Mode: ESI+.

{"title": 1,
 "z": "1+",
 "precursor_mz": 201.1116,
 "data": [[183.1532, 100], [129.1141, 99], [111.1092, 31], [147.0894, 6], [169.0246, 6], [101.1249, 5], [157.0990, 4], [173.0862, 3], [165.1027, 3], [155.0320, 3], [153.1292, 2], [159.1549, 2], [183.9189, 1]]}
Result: Best ion formula, uncertain: C10H17O4+. This scan alone may not settle the call. Some main peaks are unassigned, so the spectrum may be mixed. RT 6.1 min.

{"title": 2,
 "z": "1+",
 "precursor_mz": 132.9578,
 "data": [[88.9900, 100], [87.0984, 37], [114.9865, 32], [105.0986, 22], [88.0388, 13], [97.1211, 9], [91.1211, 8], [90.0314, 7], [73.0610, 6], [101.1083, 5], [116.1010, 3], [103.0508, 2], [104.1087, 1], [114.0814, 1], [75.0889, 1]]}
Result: Likely inorganic or metal-containing ion. This scan alone may not settle the call. Estimated probability 0.72. RT 6.1 min.

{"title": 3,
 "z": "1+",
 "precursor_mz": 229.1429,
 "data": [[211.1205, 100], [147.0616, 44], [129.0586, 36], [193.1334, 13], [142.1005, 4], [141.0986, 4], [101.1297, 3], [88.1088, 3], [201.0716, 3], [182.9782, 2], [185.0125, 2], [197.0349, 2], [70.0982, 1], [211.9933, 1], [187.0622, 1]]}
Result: The ion is C12H21O4+. This scan alone may not settle the call. Some main peaks are unassigned, so the spectrum may be mixed. RT 6.1 min.

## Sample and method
Sample origin: Homo sapiens
Acquired on: LTQ Orbitrap Velos (Thermo Scientific)
Material: maternal plasma
Project: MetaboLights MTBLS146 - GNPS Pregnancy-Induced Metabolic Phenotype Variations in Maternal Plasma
